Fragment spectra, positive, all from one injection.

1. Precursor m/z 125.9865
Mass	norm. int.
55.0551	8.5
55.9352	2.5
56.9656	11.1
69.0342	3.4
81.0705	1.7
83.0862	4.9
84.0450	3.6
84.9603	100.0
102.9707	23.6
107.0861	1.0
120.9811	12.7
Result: Likely calcium adduct ion: CaC3H4NO2+. Elutes at 159 s.

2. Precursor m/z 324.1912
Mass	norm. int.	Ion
83.0861	1.7
85.9681	1.8
86.0969	3.0
117.0909	1.6
126.0918	4.7	C7H12NO+ loss of C9H14N2O3
138.0910	1.8
163.0863	11.9	C9H11N2O+ loss of C7H15NO3
166.0863	7.9	C9H12NO2+ loss of C7H14N2O2
181.0972	100.0	C9H13N2O2+ loss of C7H13NO2
182.1010	3.8
198.1125	2.6
211.1057	4.5
306.1821	2.2
324.1913	12.7	precursor
Result: Tentative composition C16H26N3O4+. Another ion of the same compound would help confirm this. Elutes at 160 s.

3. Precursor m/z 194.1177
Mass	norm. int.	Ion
58.0659	15.9	C3H8N+ loss of C8H8O2
71.0864	2.2
79.0547	2.3	C6H7+ loss of C5H9NO2
81.0704	2.2	C6H9+ loss of C5H7NO2
84.9603	2.5
97.1014	2.6	C7H13+ loss of C4H3NO2
107.0496	2.9	C7H7O+ loss of C4H9NO
123.0916	9.9
124.1128	2.5	C8H14N+ loss of C3H2O2
135.0442	55.1	C8H7O2+ loss of C3H9N
135.1167	2.2
138.1279	3.5	C9H16N+ loss of C2O2
166.1224	2.0
194.1176	100.0	precursor
Result: [M]+ of C11H16NO2; best candidate, uncertain: (4-carboxyphenyl)methyl-trimethylazanium, C[N+](C)(C)Cc1ccc(C(=O)O)cc1. Elutes at 162 s.
Structure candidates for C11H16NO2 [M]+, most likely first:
- (4-carboxyphenyl)methyl-trimethylazanium, C[N+](C)(C)Cc1ccc(C(=O)O)cc1: 0.54
- (3-carboxyphenyl)methyl-trimethylazanium, C[N+](C)(C)Cc1cccc(C(=O)O)c1: 0.06
- none of these: 0.40

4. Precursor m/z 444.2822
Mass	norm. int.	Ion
70.0659	6.4	C4H8N+
72.0814	100.0	C4H10N+
86.0970	21.4	C5H12N+
87.0557	7.8	C3H7N2O+
110.0721	5.0	C5H8N3+
112.8494	4.9
169.0969	12.7	C8H13N2O2+
186.1239	30.4	C8H16N3O2+
197.0920	10.4	C9H13N2O3+
214.1189	67.7	C9H16N3O3+
231.1694	15.8
268.1650	10.0
284.8243	5.2
313.1867	14.4	C14H25N4O4+ loss of C6H13NO2
Result: Ion C20H38N5O6+, likely [M+H]+ of C20H37N5O6; structure open. Elutes at 163 s.

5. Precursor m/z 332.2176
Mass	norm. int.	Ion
60.0452	6.7	C2H6NO+
70.0658	2.3
84.0816	3.1
85.0403	21.5	C3H5N2O+
86.0970	52.6	C5H12N+
87.0559	8.5	C3H7N2O+
128.0153	2.2
128.1073	5.6	C7H14NO+
132.1019	7.1	C6H14NO2+
169.1211	2.1
173.1286	100.0	C8H17N2O2+ loss of C7H13NO3
174.1319	4.1
201.1235	22.4	C9H17N2O3+ loss of C6H13NO2
219.1337	9.8	C9H19N2O4+ loss of C6H11NO
Result: [M+H]+ of C15H29N3O5; a weak lead is Ser-Ile-Leu, CCC(C)C(NC(=O)C(N)CO)C(=O)NC(CC(C)C)C(=O)O or something close to it. Class: Carboxylic acids and derivatives. Elutes at 164 s.
Structure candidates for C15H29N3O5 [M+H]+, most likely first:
- Ser-Ile-Ile, CCC(C)C(NC(=O)C(NC(=O)C(N)CO)C(C)CC)C(=O)O: 0.16
- Ser-Ile-Leu, CCC(C)C(NC(=O)C(N)CO)C(=O)NC(CC(C)C)C(=O)O: 0.10
- Ser-Leu-Leu, CC(C)CC(NC(=O)C(CC(C)C)NC(=O)C(N)CO)C(=O)O: 0.04
- Ser-Leu-Ile, CCC(C)C(NC(=O)C(CC(C)C)NC(=O)C(N)CO)C(=O)O: 0.04
- none of these: 0.66

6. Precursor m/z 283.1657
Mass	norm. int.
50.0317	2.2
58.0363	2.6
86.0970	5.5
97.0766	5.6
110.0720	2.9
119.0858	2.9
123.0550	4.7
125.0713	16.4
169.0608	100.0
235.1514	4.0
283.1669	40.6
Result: Small ions: 169.0608 C7H9N2O3+, 125.0713 C6H9N2O+, 97.0766 C5H9N2+, 86.0970 C5H12N+. Formula candidates: C14H23N2O4+ 0.42. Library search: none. Elutes at 166 s.

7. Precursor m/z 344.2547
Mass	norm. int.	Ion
70.0659	3.3
72.0815	40.7	C4H10N+
86.0971	100.0	C5H12N+
87.1002	2.0
147.1126	1.8
170.0821	2.6
185.1650	69.5	C10H21N2O+ loss of C7H13NO3
186.1672	3.6
188.0912	2.6
199.1806	2.2
213.1599	24.4	C11H21N2O2+ loss of C6H13NO2
245.1866	4.7	C12H25N2O3+ loss of C5H9NO
299.0718	3.2
326.1562	2.9
Result: [M+H]+ of C17H33N3O4; a weak lead is Val-Leu-Ile, CCC(C)C(NC(=O)C(CC(C)C)NC(=O)C(N)C(C)C)C(=O)O or something close to it. Class: Polypeptides. Elutes at 167 s.
Structure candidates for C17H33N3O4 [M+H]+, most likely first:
- Val-Ile-Ile, CCC(C)C(NC(=O)C(NC(=O)C(N)C(C)C)C(C)CC)C(=O)O: 0.06
- Val-Ile-Leu, CCC(C)C(NC(=O)C(N)C(C)C)C(=O)NC(CC(C)C)C(=O)O: 0.04
- Val-Leu-Ile, CCC(C)C(NC(=O)C(CC(C)C)NC(=O)C(N)C(C)C)C(=O)O: 0.03
- none of these: 0.87

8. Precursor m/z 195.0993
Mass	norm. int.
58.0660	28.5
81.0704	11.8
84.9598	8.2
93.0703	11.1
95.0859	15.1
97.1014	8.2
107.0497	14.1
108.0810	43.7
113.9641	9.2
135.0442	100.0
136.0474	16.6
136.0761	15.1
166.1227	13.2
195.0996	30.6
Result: Small ions: 136.0761 C8H10NO+, 97.1014 C7H13+, 95.0859 C7H11+, 81.0704 C6H9+. Possible markers: 136.0761 (tyrosine immonium). Formula: undetermined. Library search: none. Elutes at 168 s.

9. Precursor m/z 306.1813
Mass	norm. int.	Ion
86.0971	5.7	C5H12N+
138.0916	14.1	C8H12NO+ loss of C8H12N2O2
149.0714	16.0	C8H9N2O+ loss of C8H15NO2
167.0816	18.6	C8H11N2O2+ loss of C8H13NO
169.0973	4.5	C8H13N2O2+ loss of C8H11NO
180.1026	5.5	C10H14NO2+ loss of C6H10N2O
181.0969	5.5	C9H13N2O2+ loss of C7H11NO
232.1207	8.6	C13H16N2O2+•
260.1171	4.9	C14H16N2O3+•
261.1237	6.7	C14H17N2O3+ loss of C2H7N
271.1452	5.6	C16H19N2O2+ loss of H2O + NH3
289.1052	4.9
289.1539	34.1
306.1811	100.0	precursor
Result: Tentative composition C16H24N3O3+. Elutes at 171 s.

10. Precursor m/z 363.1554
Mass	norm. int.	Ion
108.0811	3.6
122.0969	3.9
124.0760	3.4
136.0759	4.4	C8H10NO+
152.0707	51.0	C8H10NO2+
166.0865	45.5	C9H12NO2+ loss of C9H11NO4
168.0657	4.0
194.0814	100.0	C10H12NO3+ loss of C8H11NO3
195.0861	7.2
275.1390	11.9	C15H19N2O3+ loss of C3H4O3
303.1339	9.0	C16H19N2O4+ loss of C2H4O2
317.1503	5.8	C17H21N2O4+ loss of CH2O2
345.1439	9.5
363.1560	10.0	precursor
Result: Tentative composition C18H23N2O6+. Elutes at 172 s.

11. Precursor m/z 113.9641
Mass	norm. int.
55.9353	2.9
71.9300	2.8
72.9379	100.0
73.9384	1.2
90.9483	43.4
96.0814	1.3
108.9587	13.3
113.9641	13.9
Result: Likely iron adduct ion: FeC2H4NO+. Elutes at 172 s.

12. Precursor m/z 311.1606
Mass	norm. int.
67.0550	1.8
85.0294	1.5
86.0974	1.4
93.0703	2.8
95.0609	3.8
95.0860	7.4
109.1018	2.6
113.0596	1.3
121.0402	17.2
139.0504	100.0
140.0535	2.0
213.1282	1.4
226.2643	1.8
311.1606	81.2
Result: Tentative composition C18H24NaO3+. Another ion of the same compound would help confirm this. Elutes at 174 s.

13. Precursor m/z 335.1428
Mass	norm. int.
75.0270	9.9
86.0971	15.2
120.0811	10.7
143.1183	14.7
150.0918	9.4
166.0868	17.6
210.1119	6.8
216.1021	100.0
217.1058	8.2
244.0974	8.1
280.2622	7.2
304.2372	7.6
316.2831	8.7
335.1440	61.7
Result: Small ions: 166.0868 C9H12NO2+, 150.0918 C9H12NO+, 143.1183 C7H15N2O+, 120.0811 C8H10N+, 86.0971 C5H12N+. Possible markers: 86.0971 (leucine or isoleucine immonium). Formula candidates: C17H23N2O3S+ 0.30. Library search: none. Elutes at 175 s.

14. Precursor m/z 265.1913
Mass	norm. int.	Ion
53.9916	1.6
55.0551	21.7	C4H7+
59.0500	4.5	C3H7O+
83.0498	10.5	C5H7O+ loss of C10H18N2O
101.0602	39.4	C5H9O2+ loss of C10H16N2
107.0862	2.7	C8H11+ loss of C7H14N2O2
109.0765	13.0	C6H9N2+ loss of C9H16O2
115.9687	2.0
120.0813	4.1	C8H10N+ loss of C7H15NO2
161.0965	2.2
165.1389	57.4	C10H17N2+ loss of C5H8O2
209.1293	3.3	C11H17N2O2+ loss of C4H8
265.1911	100.0	precursor
Result: Tentative composition C15H25N2O2+. Elutes at 177 s.

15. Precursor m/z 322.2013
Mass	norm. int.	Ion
55.0550	6.8	C4H7+
86.0971	6.1	C5H12N+
93.9505	5.5
110.0805	6.0
136.0609	6.4	C4H10NO4+ loss of C14H18
166.8335	5.5
180.1024	16.1	C10H14NO2+ loss of C8H14O2
198.1122	17.3	C10H16NO3+ loss of C8H12O
204.1381	17.2	C13H18NO+ loss of C5H10O3
222.1478	12.5
262.1068	7.3
273.8227	6.9
304.1162	8.1
322.2016	100.0	precursor
Result: Tentative composition C18H28NO4+. Elutes at 178 s.

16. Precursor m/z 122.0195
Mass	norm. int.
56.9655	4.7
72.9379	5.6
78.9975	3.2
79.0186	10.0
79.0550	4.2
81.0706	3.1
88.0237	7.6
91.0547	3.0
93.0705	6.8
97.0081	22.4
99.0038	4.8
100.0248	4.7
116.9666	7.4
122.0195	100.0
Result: Formula: undetermined. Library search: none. Elutes at 179 s.

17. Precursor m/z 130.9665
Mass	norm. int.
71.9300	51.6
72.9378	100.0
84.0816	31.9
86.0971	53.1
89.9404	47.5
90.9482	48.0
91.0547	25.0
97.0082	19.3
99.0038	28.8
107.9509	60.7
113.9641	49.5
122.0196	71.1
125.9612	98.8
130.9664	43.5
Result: Likely iron adduct ion: FeC2H5NO2+. Elutes at 180 s.

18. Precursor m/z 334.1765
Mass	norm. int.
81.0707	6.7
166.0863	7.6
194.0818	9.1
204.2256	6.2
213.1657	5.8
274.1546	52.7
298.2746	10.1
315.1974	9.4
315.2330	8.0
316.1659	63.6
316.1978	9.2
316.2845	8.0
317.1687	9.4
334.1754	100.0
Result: Tentative composition C17H24N3O4+. Elutes at 182 s.

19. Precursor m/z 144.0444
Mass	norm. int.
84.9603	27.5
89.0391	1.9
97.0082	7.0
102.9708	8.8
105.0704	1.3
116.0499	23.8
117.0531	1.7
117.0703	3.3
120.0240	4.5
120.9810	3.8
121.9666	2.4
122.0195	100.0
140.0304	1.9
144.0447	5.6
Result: Tentative composition C9H6NO+. This scan alone may not settle the call. Some main peaks are unassigned, so the spectrum may be mixed. Elutes at 183 s.

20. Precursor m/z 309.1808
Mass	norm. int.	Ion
55.0551	15.4	C4H7+
71.0862	7.0	C5H11+
83.0861	35.8	C6H11+
99.0810	3.9
126.0915	100.0	C7H12NO+ loss of C9H13NO3
127.0949	3.8
138.0916	3.7
139.0503	6.1	C6H7N2O2+ loss of C10H18O2
151.0750	2.8
166.0863	31.6	C9H12NO2+ loss of C7H13NO2
291.1345	2.4
291.1700	40.3
292.1733	4.7
309.1801	6.5	precursor
Result: Ion C16H25N2O4+, likely [M+H]+ of C16H24N2O4; structure open. Class: Carboxylic acids and derivatives. This scan alone may not settle the call. Elutes at 185 s.

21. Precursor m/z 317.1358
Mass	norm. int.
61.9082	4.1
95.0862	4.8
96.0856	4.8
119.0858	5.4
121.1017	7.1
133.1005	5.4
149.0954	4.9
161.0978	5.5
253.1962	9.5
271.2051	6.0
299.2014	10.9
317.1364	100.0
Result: Tentative composition C16H22NaO5+. This scan alone may not settle the call. Elutes at 185 s.

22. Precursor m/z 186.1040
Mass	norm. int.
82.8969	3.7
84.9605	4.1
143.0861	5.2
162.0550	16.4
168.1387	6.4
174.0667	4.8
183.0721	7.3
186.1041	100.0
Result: Small ions: 143.0861 C11H11+. Formula: undetermined. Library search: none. Elutes at 185 s.

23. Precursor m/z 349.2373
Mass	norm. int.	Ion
81.0705	12.2	C6H9+
95.0861	8.7	C7H11+
102.0554	16.5
105.0702	13.9	C8H9+
107.0861	11.1	C8H11+
119.0858	7.8	C9H11+
120.0810	8.5
145.1013	9.8	C11H13+
147.1168	45.5	C11H15+
157.1010	8.4	C12H13+ loss of C9H20O4
193.1224	100.0	C12H17O2+ loss of C9H16O2
313.2152	16.2
331.2262	22.3
349.2378	80.4	precursor
Result: The ion is C21H33O4+. This scan alone may not settle the call. Elutes at 185 s.

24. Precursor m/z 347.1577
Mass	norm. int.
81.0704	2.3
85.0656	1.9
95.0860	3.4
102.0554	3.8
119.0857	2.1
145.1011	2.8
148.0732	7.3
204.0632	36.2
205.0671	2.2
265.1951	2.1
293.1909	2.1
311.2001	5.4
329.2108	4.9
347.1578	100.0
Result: Small ions: 145.1011 C11H13+, 119.0857 C9H11+, 102.0554 C4H8NO2+, 95.0860 C7H11+, 81.0704 C6H9+. Formula candidates: C16H24N2NaO5+ 0.13. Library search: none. Elutes at 186 s.

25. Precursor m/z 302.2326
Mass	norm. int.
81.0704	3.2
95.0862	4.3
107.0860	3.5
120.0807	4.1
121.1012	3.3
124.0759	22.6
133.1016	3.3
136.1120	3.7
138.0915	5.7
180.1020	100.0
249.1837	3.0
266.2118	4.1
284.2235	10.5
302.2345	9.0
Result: Ion C16H32NO4+, likely [M+H]+ of C16H31NO4; structure open. Some main peaks are unassigned, so the spectrum may be mixed. Elutes at 187 s.

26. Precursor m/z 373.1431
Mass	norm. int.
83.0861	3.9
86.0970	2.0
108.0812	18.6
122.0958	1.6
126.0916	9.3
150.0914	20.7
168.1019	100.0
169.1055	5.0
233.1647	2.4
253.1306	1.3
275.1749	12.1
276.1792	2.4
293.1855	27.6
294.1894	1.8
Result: Small ions: 150.0914 C9H12NO+, 126.0916 C7H12NO+, 108.0812 C7H10N+. Formula: undetermined. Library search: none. Elutes at 187 s.

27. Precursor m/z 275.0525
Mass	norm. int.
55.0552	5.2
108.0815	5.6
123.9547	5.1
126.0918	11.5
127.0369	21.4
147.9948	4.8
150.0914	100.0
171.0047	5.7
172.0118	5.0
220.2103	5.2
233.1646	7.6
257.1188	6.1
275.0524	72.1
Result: The ion is C12H12NaO6+. This scan alone may not settle the call. Elutes at 188 s.

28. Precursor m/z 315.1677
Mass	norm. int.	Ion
93.0704	6.2	C7H9+
105.0704	17.3	C8H9+
107.0858	8.1	C8H11+
131.0857	11.1	C10H11+ loss of C6H13N2NaO3
133.1013	8.4	C10H13+ loss of C6H11N2NaO3
143.0861	7.6	C11H11+ loss of C5H13N2NaO3
145.1013	8.9	C11H13+ loss of C5H11N2NaO3
148.0734	9.4	C7H11NNaO+ loss of C9H13NO2
157.1015	11.0	C12H13+ loss of C4H11N2NaO3
251.1790	12.9
269.1906	10.4
297.1851	14.0
297.2210	10.1
315.1678	100.0	precursor
Result: Ion C16H24N2NaO3+, likely [M+Na]+ of C16H24N2O3; structure open. Class: Carboxylic acids and derivatives. Another ion of the same compound would help confirm this. Elutes at 188 s.

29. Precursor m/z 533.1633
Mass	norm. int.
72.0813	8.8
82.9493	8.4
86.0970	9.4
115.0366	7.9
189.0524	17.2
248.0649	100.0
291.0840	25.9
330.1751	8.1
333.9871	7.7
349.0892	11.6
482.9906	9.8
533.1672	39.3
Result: Ion C24H30NaO12+, likely [M+Na]+ of C24H30O12; structure open. Elutes at 188 s.

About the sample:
Source: Rattus norvegicus
Acquired on: Q Exactive
Study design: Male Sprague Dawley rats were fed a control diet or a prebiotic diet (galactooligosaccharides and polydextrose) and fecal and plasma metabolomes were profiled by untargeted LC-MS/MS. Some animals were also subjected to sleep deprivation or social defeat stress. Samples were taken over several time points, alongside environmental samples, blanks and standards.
This injection: treatment: prebiotic diet (GOS and polydextrose); time: time point 4; method: C18 reverse phase, positive mode, Q Exactive; extract: methanol-water methanol-water (1:1); material: feces; sleep: sleep deprivation; strain: Sprague Dawley; latitude and longitude as deposited: 42.06 N, 87.67 W
Study: ONR Primary - Stool and Plasma
